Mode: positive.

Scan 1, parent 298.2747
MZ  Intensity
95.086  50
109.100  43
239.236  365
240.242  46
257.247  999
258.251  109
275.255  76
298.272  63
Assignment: The ion is C18H36NO2+. This scan alone may not settle the call. Elutes at 7.6 min.
Assigned peaks: 95.086 C7H11+ | 109.100 C8H13+ | 239.236 C16H31O+ (loss of C2H5NO) | 257.247 C16H33O2+ (loss of C2H3N) | 298.272 C18H36NO2+ precursor

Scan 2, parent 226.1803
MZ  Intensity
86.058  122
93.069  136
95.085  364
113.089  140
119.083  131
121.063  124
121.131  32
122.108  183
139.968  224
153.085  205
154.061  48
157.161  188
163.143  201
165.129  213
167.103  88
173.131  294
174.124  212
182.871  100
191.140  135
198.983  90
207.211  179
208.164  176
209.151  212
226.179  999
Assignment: Ion formula probably C13H24NO2+. Elutes at 7.6 min.

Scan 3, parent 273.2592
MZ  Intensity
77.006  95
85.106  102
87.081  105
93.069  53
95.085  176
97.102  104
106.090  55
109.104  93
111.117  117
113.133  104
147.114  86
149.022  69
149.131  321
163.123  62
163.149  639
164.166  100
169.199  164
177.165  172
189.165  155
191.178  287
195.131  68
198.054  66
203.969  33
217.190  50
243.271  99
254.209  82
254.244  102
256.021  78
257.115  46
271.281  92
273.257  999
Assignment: The ion is C20H33+. Elutes at 7.4 min.

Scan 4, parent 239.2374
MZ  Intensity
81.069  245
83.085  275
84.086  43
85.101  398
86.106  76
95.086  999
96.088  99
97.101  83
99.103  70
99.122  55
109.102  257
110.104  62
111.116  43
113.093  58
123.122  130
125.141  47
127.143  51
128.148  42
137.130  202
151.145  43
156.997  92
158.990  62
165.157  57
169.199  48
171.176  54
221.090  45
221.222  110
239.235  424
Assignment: Ion C16H31O+, likely [M+H-H2O]+ of C16H32O2; structure open. Class: Fatty Acyls. This scan alone may not settle the call. Elutes at 7.5 min.
Candidates for C16H32O2 [M+H-H2O]+, with the chance of each: Palmitic acid, CCCCCCCCCCCCCCCC(=O)O, p=0.42 | 2,3-dimethyltetradecanoic acid, CCCCCCCCCCCC(C)C(C)C(=O)O, p=0.03 | none of these, p=0.55
Assigned peaks: 81.069 C6H9+ | 83.085 C6H11+ | 85.101 C6H13+ | 95.086 C7H11+ | 97.101 C7H13+ | 109.102 C8H13+ | 111.116 C8H15+ | 239.235 C16H31O+ precursor

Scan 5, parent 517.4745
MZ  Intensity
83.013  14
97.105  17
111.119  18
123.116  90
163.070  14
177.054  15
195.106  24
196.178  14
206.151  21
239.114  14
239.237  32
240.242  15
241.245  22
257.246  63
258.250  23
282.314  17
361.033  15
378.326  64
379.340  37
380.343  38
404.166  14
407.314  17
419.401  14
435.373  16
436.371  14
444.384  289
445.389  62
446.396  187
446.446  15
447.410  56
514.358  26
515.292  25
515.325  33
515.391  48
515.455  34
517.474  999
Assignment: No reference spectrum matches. Tentative formulas, best first: C33H61N2O2+ (59% of fragment height). Low-mass fragments fit 123.116 C9H15+. Elutes at 7.5 min.

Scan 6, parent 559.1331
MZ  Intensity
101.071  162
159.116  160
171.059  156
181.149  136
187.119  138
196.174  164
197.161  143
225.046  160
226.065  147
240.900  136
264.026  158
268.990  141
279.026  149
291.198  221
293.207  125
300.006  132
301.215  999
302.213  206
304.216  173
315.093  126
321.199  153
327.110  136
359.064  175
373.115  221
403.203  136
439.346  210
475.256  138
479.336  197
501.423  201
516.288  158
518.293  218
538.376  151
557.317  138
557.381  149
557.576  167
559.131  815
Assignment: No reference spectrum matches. Formula: undetermined. Low-mass fragments fit 159.116 C12H15+, 101.071 C4H9N2O+. Elutes at 7.5 min.

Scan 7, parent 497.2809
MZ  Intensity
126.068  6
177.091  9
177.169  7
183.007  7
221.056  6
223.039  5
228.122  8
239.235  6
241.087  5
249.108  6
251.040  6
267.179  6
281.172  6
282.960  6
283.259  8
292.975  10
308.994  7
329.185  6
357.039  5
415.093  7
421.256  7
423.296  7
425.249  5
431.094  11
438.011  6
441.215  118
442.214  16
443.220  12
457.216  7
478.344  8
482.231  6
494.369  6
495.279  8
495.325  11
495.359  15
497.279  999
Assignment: [M+Na]+ of C28H43O4P; best candidate, uncertain: bis(2,4-ditert-butylphenyl) hydrogen phosphate, CC(C)(C)c1ccc(OP(=O)(O)Oc2ccc(C(C)(C)C)cc2C(C)(C)C)c(C(C)(C)C)c1. Class: Organic phosphoric acids and derivatives. This ion alone may not settle the call. Elutes at 7.6 min.
Assigned peaks: 239.235 C16H31O+ | 329.185 C15H31NaO4P+ | 441.215 C24H35NaO4P+ (loss of C4H8) | 497.279 C28H43NaO4P+ precursor

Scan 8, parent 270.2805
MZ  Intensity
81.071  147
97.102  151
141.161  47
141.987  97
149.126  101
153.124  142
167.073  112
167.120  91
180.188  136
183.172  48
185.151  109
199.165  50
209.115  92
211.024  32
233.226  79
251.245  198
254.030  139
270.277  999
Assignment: Ion formula probably C17H36NO+. This scan alone may not settle the call. Elutes at 7.4 min.

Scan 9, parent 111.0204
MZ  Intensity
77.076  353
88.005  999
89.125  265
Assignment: Ion formula probably C2H8O3P+. This scan alone may not settle the call. Elutes at 7.4 min.

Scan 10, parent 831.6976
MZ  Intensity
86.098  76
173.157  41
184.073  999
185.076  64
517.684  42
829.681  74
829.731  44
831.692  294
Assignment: Ion C47H96N2O7P+, likely [M+H]+ of C47H95N2O7P; structure open. Class: Glycerophospholipids. Elutes at 7.4 min.
Assigned peaks: 184.073 C5H15NO4P+ | 831.692 C47H96N2O7P+ precursor

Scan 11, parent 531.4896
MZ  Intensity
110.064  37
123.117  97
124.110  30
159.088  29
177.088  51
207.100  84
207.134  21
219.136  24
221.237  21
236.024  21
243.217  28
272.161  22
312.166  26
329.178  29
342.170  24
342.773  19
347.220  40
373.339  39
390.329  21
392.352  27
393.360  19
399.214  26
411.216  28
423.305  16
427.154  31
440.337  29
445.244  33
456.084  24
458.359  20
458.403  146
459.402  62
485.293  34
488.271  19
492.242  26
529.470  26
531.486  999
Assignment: Ion formula probably C34H63N2O2+. This scan alone may not settle the call. Elutes at 7.4 min.

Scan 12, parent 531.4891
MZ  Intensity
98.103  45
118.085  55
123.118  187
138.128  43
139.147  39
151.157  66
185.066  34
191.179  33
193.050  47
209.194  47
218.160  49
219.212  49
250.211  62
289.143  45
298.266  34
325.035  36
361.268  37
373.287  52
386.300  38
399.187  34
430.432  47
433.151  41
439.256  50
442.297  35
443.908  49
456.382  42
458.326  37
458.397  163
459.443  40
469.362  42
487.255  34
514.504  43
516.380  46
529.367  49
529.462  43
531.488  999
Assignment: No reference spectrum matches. Formula: undetermined. Low-mass fragments fit 139.147 C10H19+, 138.128 C9H16N+, 118.085 C5H12NO2+. Elutes at 7.4 min.

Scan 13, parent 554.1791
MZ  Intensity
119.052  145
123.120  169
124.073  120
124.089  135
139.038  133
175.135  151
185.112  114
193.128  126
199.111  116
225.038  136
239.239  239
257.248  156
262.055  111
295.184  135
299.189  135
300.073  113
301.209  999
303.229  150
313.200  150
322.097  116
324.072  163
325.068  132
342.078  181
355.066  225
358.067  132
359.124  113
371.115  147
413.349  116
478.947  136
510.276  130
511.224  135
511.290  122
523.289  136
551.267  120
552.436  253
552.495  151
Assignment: Likely siloxane background ion. This scan alone may not settle the call. Elutes at 7.5 min.

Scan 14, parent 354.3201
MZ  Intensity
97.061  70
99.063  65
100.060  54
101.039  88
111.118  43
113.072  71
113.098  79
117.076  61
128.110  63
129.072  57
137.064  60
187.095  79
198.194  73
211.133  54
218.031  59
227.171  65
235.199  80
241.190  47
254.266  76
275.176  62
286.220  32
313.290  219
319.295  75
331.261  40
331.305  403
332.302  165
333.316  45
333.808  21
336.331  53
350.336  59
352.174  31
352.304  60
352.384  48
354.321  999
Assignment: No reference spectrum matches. Formula: undetermined. Low-mass fragments fit 113.072 C5H9N2O+, 111.118 C8H15+, 101.039 C8H5+. Elutes at 7.4 min.

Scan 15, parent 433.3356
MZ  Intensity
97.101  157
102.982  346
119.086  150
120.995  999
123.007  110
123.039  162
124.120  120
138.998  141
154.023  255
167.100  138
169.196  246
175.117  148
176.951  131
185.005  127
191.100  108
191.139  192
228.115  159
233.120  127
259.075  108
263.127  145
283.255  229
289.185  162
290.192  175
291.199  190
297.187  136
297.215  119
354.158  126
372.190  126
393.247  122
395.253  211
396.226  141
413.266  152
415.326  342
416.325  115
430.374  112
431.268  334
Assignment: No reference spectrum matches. Formula: undetermined. Losses from the precursor: H2O to 415.326. Low-mass fragments fit 119.086 C9H11+, 97.101 C7H13+. Elutes at 7.6 min.

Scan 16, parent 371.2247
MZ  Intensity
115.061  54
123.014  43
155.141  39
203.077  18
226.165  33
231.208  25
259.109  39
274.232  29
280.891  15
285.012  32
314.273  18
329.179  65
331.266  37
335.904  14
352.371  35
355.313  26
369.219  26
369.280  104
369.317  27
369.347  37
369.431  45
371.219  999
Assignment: Ion formula probably C23H31O4+. This scan alone may not settle the call. Elutes at 7.5 min.

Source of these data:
Sample origin: Homo sapiens
Mass spectrometer: maXis
Dentition stage: Mixed
Material: saliva
Method: C18 reverse phase, ESI positive, maXis
Clinical group: healthy, caries free
Extract: methanol-water (4:1)
Title: Children Saliva
